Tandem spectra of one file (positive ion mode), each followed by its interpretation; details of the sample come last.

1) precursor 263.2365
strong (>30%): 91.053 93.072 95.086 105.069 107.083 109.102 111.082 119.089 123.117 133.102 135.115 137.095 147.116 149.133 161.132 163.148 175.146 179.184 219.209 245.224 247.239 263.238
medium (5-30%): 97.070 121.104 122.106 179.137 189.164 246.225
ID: Composition C18H31O+; not identified further. Some main peaks are unassigned, so the spectrum may be mixed. Retention 9.9 min.

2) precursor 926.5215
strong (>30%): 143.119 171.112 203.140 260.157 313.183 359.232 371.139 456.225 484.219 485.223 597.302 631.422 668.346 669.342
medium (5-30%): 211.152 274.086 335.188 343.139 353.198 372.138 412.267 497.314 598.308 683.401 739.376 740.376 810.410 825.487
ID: Tentatively CCCCCC=CCC=CCCCCCCCC(=O)OCC(O)COP(=O)(O)OCC(O)COP(=O)(O)OCC(O)COC(=O)CCCCCCCC=CCC=CCCCCC or a related isomer (C45H82O15P2, [M+H]+). The selected precursor is its M+1 isotope peak. Retention 9.5 min.

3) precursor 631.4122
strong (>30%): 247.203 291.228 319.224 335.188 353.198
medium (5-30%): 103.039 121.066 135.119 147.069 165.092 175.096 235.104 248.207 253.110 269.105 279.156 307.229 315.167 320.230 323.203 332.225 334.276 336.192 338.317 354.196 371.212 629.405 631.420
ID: By mass alone: 121.066 C8H9O+, 103.039 C4H7O3+. Retention 9.5 min.

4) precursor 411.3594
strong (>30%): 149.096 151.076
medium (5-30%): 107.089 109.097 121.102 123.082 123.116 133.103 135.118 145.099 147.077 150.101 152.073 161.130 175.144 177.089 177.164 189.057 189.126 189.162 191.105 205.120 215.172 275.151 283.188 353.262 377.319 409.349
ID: Best ion formula, uncertain: C29H47O+. A better scan would help confirm this. Retention 9.3 min.

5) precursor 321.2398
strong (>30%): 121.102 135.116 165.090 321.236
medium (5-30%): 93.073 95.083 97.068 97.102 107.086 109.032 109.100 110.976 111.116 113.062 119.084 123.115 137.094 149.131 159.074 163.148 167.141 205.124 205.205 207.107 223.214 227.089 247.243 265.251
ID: By mass alone: 121.102 C9H13+, 111.116 C8H15+, 107.086 C8H11+. Retention 9.8 min.

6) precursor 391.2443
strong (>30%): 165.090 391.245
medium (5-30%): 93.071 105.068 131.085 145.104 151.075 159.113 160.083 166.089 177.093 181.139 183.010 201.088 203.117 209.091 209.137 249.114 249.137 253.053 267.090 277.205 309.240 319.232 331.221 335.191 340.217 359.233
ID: Best ion formula, uncertain: C21H36NaO5+. The call may need more than this one scan. Retention 9.5 min.

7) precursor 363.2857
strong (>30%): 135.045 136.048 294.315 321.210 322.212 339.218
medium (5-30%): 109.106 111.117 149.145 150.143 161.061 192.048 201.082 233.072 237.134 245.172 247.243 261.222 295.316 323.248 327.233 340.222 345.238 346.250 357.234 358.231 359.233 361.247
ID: By mass alone: 111.117 C8H15+. Retention 9.7 min.

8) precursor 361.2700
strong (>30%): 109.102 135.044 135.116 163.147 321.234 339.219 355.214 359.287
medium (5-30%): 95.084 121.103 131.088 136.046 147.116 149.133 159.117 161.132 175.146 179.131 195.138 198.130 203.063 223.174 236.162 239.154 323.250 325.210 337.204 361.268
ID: By mass alone: 161.132 C12H17+, 159.117 C12H15+, 149.133 C11H17+, 147.116 C11H15+. Retention 10.0 min.

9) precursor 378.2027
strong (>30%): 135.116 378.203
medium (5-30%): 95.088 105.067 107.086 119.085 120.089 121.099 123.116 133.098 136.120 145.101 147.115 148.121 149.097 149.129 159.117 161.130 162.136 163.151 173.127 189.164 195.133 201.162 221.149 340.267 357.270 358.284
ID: Composition C22H29NNaO3+; not identified further. This ion alone may not settle the call. Retention 9.3 min.

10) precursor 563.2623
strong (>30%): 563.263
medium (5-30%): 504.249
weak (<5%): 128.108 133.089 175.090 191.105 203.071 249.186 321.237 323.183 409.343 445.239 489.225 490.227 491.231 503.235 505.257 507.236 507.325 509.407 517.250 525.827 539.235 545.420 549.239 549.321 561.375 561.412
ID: Formula candidates: C32H34F3N4O2+ (score 0.24, explains 69%). By mass alone: 128.108 C7H14NO+. Retention 9.9 min.

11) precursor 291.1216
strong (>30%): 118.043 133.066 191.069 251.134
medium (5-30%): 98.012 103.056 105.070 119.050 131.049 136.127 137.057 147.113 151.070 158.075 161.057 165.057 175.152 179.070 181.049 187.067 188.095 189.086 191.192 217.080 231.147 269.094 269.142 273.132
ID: Ion C16H19O5+, likely [M+H]+ of C16H18O5; structure open. Retention 9.7 min.

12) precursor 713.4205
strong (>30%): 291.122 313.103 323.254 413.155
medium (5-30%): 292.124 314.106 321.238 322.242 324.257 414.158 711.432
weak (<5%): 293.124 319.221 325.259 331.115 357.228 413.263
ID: Formula candidates: C36H61N2O12+ (score 0.08, explains 94%). Retention 9.7 min.

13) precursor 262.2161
strong (>30%): 107.049 [C7H7O+] 151.099 [C9H13NO+•] 177.127 [C12H17O+ (loss of C5H11N)] 262.215 [C17H28NO+ precursor]
medium (5-30%): 86.035 95.050 [C6H7O+] 108.049 109.052 112.077 122.065 122.094 123.103 124.108 134.098 136.076 [C8H10NO+] 138.095 146.103 148.041 150.090 [C9H12NO+] 152.101 164.074 178.120 194.195 204.138 [C13H18NO+ (loss of C4H10)] 218.117 234.221 [C16H28N+ (loss of CO)] 246.181 258.147
ID: Ion C17H28NO+, likely [M+H]+ of C17H27NO; structure open. Retention 9.4 min.

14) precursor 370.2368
strong (>30%): 135.044 [C8H7O2+] 370.236 [C23H32NO3+ precursor]
medium (5-30%): 98.097 [C6H12N+] 112.076 [C6H10NO+] 131.050 [C9H7O+] 136.048 137.054 138.093 149.059 [C9H9O2+] 159.044 [C10H7O2+] 161.059 [C10H9O2+] 173.061 187.075 [C12H11O2+] 248.201 [C16H26NO+] 285.143
weak (<5%): 103.055 107.085 123.042 131.083 133.063 143.054 153.115 166.125 174.068 175.074 257.160 287.169 355.208
ID: [M+H]+ of C23H31NO3; best candidate, uncertain: O=C(C=CCCCCCCC=Cc1ccc2c(c1)OCO2)N1CCCCC1. Class: Benzodioxoles. Retention 9.8 min.
Chance of each structure for C23H31NO3 [M+H]+: O=C(C=CCCCCCCC=Cc1ccc2c(c1)OCO2)N1CCCCC1 0.55; none of these 0.45

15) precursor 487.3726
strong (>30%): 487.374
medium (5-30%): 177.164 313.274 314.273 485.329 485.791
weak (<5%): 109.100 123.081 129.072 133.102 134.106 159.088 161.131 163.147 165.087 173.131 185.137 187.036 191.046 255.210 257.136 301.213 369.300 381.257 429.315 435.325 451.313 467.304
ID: By mass alone: 133.102 C10H13+, 123.081 C8H11O+. Retention 9.3 min.

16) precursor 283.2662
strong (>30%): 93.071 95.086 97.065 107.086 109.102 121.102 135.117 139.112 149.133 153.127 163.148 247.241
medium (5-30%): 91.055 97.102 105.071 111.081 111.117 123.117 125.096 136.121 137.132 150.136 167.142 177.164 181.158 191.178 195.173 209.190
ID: No annotation. Retention 9.6 min.

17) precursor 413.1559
strong (>30%): 137.059 [C8H9O2+] 151.074 [C9H11O2+] 191.108
medium (5-30%): 96.114 105.069 [C8H9+] 135.081 [C9H11O+] 135.119 137.083 147.116 [C11H15+] 149.098 152.079 159.115 163.077 163.109 [C9H16NaO+] 165.092 [C10H13O2+] 175.145 176.086 177.091 [C11H13O2+] 191.069 [C11H11O3+] 192.108 205.124 207.101 [C12H15O3+] 217.124 219.080 [C16H11O+] 271.204 291.128 313.106 323.238
ID: Best ion formula, uncertain: C21H26NaO7+. Retention 9.7 min.

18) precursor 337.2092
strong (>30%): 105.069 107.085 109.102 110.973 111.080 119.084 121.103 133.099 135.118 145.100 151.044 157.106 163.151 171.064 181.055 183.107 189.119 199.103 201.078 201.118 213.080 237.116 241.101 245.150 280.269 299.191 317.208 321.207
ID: By mass alone: 107.085 C8H11+. Retention 10.0 min.

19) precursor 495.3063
strong (>30%): 98.985 155.010 [C3H8O5P+]
medium (5-30%): 156.013 173.020 [C3H10O6P+] 184.072 229.048 283.168 [C12H28O5P+]
weak (<5%): 95.085 109.101 [C8H13+] 120.092 122.106 135.043 161.134 165.090 175.034 175.146 189.161 211.034 213.194 382.240 449.252 478.330 493.290
ID: A weak lead: LPG O-18:2, C24H47O8P, [M+H]+. Retention 9.3 min.

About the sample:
Organism or sample type: Homo sapiens
Acquired on: maXis
Material: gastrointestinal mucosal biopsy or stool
Method: aqueous extract, maXis
Title: Human dataset
